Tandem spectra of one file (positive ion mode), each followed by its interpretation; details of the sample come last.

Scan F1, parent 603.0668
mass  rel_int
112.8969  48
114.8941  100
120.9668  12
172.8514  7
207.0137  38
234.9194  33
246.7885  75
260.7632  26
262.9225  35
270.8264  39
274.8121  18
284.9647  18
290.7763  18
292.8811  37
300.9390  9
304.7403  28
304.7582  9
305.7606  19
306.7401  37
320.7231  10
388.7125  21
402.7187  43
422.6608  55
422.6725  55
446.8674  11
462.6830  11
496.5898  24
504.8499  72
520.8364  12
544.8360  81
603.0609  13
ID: Likely inorganic or metal-containing ion. This scan alone may not settle the call. Estimated probability 0.77. tR 23 s.

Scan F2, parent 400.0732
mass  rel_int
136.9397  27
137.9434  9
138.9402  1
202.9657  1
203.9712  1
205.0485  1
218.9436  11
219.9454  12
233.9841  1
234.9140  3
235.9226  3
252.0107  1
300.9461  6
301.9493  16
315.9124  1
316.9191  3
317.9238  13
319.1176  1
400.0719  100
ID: Likely inorganic or metal-containing ion. Estimated probability 0.80. tR 25 s.

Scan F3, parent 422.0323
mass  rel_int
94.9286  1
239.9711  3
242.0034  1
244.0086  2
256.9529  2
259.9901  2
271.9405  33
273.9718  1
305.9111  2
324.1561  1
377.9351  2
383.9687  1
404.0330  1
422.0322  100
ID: Formula candidates: C13H18N3O7P2S+ (76% of fragment height). tR 28 s.

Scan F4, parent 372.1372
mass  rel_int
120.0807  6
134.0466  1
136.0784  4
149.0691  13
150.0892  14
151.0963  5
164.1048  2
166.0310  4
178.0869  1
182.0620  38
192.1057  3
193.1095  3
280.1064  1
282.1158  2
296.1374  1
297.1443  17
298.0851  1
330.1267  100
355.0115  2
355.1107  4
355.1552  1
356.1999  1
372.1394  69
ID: Neutral losses: C2H2O to 330.1267. Low-mass fragments fit 120.0807 C8H10N+. tR 37 s.

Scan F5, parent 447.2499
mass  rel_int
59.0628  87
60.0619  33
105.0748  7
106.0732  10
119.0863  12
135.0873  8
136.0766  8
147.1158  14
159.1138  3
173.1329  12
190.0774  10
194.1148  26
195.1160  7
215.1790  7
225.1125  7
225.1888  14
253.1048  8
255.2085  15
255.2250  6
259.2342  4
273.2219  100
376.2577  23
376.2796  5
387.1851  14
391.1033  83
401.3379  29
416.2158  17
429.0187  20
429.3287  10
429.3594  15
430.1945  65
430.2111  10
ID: Low-mass fragments fit 173.1329 C13H17+, 136.0766 C8H10NO+, 119.0863 C9H11+. tR 41 s.

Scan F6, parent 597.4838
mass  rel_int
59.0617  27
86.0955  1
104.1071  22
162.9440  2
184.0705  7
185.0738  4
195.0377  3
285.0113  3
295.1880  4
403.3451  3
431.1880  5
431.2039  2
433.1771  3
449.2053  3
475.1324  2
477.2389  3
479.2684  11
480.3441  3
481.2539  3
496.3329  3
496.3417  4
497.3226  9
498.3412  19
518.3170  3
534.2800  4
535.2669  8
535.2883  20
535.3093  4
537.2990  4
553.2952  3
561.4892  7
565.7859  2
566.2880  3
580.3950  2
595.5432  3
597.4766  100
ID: Low-mass fragments fit 104.1071 C5H14NO+, 86.0955 C5H12N+. Often a marker: 104.1071 (choline); isomers are possible. tR 100 s.

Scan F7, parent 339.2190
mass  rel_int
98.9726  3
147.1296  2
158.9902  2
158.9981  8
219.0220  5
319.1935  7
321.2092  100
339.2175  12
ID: Likely metal adduct ion. Estimated probability 0.65. tR 150 s.

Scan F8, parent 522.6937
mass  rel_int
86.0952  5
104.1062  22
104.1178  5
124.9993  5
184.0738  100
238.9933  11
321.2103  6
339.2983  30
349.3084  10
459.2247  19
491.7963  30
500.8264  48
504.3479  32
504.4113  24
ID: Low-mass fragments fit 104.1178 C4H14N3+, 104.1062 C5H14NO+. Often a marker: 104.1062 (choline); isomers are possible. tR 151 s.

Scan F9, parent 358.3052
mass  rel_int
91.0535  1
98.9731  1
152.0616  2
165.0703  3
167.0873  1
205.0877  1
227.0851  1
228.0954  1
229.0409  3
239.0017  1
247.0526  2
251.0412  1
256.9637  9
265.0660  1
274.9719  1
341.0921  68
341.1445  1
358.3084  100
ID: Ion formula C22H41NNaO+; adduct and structure open. This ion alone may not settle the call. tR 240 s.

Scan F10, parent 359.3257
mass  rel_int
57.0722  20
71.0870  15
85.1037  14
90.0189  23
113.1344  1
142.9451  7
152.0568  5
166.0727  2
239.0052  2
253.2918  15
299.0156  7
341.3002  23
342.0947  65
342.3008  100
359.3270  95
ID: Likely formula C20H39NO3 ([M+NH4]+, ion C20H43N2O3+). tR 252 s.

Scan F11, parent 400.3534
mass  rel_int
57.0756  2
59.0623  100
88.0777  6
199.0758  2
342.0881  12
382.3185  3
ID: Ion formula probably C22H46N3O3+. This ion alone may not settle the call. tR 253 s.

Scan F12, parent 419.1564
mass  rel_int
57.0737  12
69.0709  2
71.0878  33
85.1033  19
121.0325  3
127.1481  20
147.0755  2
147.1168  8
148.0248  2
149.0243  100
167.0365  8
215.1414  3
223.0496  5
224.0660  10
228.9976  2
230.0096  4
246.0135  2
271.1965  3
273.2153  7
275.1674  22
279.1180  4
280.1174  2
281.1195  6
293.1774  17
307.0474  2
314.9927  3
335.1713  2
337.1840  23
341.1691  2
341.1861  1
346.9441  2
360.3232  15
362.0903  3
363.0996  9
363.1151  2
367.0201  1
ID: Low-mass fragments fit 147.1168 C11H15+, 127.1481 C9H19+. tR 285 s.

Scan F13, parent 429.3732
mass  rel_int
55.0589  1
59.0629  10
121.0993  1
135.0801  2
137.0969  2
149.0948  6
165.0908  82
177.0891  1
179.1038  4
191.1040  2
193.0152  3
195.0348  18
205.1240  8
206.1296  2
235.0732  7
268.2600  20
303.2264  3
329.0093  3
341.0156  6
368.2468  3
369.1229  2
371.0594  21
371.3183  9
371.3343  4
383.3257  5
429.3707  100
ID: Ion formula C29H49O2+; adduct and structure open. This scan alone may not settle the call. Estimated probability 0.93. tR 314 s.
Peak assignments: 165.0908 C10H13O2+; 429.3707 C29H49O2+ precursor

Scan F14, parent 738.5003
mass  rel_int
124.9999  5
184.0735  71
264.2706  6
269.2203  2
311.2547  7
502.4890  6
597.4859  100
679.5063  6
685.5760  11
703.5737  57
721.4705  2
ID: Ion formula probably C41H73NO8P+. tR 354 s.

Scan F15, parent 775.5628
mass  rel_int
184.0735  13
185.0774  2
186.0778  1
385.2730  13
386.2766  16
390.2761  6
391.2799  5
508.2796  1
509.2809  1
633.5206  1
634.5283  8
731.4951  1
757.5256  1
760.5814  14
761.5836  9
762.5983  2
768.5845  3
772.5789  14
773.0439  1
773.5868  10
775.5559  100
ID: Ion formula probably C42H81NO9P+. What was isolated is the M+1 isotope of that ion. tR 409 s.

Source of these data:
Source: Homo sapiens
Material: fasted plasma
Clinical group: healthy control
Method: positive mode QTOF
Data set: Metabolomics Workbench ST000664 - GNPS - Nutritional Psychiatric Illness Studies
